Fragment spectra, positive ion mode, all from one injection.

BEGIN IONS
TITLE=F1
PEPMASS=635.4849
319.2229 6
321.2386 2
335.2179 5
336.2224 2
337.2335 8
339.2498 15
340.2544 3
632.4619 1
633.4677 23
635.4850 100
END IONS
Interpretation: Ion formula C36H68NaO7+; adduct and structure open. Observed at 10.4 min.
Peaks: 319.2229 = C18H32NaO3+ | 321.2386 = C18H34NaO3+ | 337.2335 = C18H34NaO4+ | 635.4850 = C36H68NaO7+ (precursor)

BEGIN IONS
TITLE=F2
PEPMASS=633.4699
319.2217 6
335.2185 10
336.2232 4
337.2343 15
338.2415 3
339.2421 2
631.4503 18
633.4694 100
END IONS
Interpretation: Ion formula probably C36H66NaO7+. A better scan would help confirm this. Observed at 10.1 min.
Peaks: 319.2217 = C18H32NaO3+ | 633.4694 = C36H66NaO7+ (precursor)

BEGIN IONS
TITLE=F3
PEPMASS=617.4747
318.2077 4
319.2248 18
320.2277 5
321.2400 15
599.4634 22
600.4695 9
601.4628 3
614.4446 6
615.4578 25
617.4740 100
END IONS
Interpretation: Likely formula C36H66O6 ([M+Na]+, ion C36H66NaO6+). Observed at 11.0 min.
Peaks: 599.4634 = C36H64NaO5+ loss of H2O | 617.4740 = C36H66NaO6+ (precursor)

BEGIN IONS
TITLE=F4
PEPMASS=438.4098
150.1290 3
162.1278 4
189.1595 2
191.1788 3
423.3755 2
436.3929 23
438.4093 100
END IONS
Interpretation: Ranked ion formulas (unconfirmed): C31H52N+ (score 0.69, explains 77%). The first would be C31H51N as [M+H]+. Under C31H52N+: main product ions: 191.1788 C14H23+, 162.1278 C11H16N+, 150.1290 C10H16N+. Observed at 9.7 min.

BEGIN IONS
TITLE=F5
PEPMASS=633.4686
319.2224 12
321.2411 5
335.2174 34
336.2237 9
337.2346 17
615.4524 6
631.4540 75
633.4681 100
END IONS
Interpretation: Likely formula C36H66O7 ([M+Na]+, ion C36H66NaO7+). Observed at 10.1 min.

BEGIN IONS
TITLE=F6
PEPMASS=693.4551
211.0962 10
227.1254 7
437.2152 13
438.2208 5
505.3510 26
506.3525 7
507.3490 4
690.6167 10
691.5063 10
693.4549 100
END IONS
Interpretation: Ion formula probably C37H66NaO10+. Observed at 11.2 min.
Peaks: 437.2152 = C21H34NaO8+ | 507.3490 = C26H51O9+ | 693.4549 = C37H66NaO10+ (precursor)

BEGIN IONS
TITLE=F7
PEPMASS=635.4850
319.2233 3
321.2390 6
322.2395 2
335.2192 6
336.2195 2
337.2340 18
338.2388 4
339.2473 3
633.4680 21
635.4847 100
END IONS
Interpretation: Ion formula C36H68NaO7+; adduct and structure open. Observed at 10.4 min.
Peaks: 339.2473 = C18H36NaO4+ | 635.4847 = C36H68NaO7+ (precursor)

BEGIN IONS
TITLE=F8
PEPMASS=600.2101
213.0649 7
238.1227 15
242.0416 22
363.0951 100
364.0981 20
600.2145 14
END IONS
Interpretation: Likely formula C34H31N3O6 ([M+Na]+, ion C34H31N3NaO6+). Another ion of the same compound would help confirm this. Observed at 7.4 min.

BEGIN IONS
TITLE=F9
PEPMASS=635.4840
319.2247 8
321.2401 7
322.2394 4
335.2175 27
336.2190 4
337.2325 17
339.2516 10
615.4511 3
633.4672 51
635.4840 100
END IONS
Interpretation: Ion formula C36H68NaO7+; adduct and structure open. Observed at 10.4 min.
Peaks: 335.2175 = C18H32NaO4+ | 337.2325 = C18H34NaO4+ | 635.4840 = C36H68NaO7+ (precursor)

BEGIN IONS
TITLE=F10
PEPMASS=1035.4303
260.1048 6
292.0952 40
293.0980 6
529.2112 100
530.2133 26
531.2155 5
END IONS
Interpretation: Ion formula C64H60N4NaO8+; adduct and structure open. Some main peaks are unassigned, so the spectrum may be mixed. Observed at 8.0 min.

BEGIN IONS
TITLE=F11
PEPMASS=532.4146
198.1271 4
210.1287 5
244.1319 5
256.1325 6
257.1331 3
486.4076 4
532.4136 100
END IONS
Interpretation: Ion formula probably C36H54NO2+. A better scan would help confirm this. Observed at 10.4 min.
Peaks: 198.1271 = C14H16N+ | 210.1287 = C15H16N+ | 244.1319 = C15H18NO2+ | 256.1325 = C16H18NO2+ | 486.4076 = C35H52N+ loss of CH2O2 | 532.4136 = C36H54NO2+ (precursor)

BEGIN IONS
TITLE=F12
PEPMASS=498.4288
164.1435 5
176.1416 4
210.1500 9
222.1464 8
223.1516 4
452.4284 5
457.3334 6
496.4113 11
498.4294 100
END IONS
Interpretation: Ion formula probably C33H56NO2+. Observed at 9.9 min.
Peaks: 164.1435 = C11H18N+ | 176.1416 = C12H18N+ | 210.1500 = C12H20NO2+ | 222.1464 = C13H20NO2+ | 452.4284 = C32H54N+ loss of CH2O2 | 498.4294 = C33H56NO2+ (precursor)

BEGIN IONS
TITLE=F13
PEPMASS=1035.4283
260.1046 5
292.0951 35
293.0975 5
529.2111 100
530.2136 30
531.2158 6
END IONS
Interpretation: Ion formula C64H60N4NaO8+; adduct and structure open. Some main peaks are unassigned, so the spectrum may be mixed. Observed at 8.0 min.

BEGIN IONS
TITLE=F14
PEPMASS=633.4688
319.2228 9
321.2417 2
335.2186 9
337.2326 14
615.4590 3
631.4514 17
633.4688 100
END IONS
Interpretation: Ion formula probably C36H66NaO7+. A better scan would help confirm this. Observed at 10.0 min.
Peaks: 319.2228 = C18H32NaO3+ | 337.2326 = C18H34NaO4+ | 615.4590 = C36H64NaO6+ loss of H2O | 633.4688 = C36H66NaO7+ (precursor)

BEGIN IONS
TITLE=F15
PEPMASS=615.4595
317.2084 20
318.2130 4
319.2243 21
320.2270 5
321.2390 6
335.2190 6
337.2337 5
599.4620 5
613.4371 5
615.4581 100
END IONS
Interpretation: Ion formula probably C36H64NaO6+. Observed at 11.1 min.

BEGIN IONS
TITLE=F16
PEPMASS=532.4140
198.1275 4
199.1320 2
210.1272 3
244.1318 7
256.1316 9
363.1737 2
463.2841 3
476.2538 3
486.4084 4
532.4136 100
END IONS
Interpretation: Ion formula probably C36H54NO2+. Observed at 10.4 min.
Peaks: 198.1275 = C14H16N+ | 210.1272 = C15H16N+ | 244.1318 = C15H18NO2+ | 256.1316 = C16H18NO2+ | 486.4084 = C35H52N+ loss of CH2O2 | 532.4136 = C36H54NO2+ (precursor)

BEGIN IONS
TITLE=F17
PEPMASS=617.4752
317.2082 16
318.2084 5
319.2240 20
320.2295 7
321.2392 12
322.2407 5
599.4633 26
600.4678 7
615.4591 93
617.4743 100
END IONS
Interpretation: Likely formula C36H66O6 ([M+Na]+, ion C36H66NaO6+). Observed at 11.1 min.

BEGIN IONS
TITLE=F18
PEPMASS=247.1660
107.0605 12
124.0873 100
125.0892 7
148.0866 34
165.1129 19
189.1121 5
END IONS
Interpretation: Ion formula probably C12H19N6+. Observed at 14.3 min.
Peaks: 107.0605 = C6H7N2+ | 124.0873 = C6H10N3+ | 148.0866 = C8H10N3+ loss of C4H9N3 | 165.1129 = C8H13N4+ loss of C4H6N2 | 189.1121 = C10H13N4+ loss of C2H6N2

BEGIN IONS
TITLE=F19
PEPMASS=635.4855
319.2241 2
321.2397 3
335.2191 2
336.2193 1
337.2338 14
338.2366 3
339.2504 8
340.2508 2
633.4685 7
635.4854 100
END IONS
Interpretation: Ion formula probably C36H68NaO7+. Observed at 10.4 min.

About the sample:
Species named by the depositors: Homo sapiens
Instrument: maXis
Title: Mattress Dust
Accession: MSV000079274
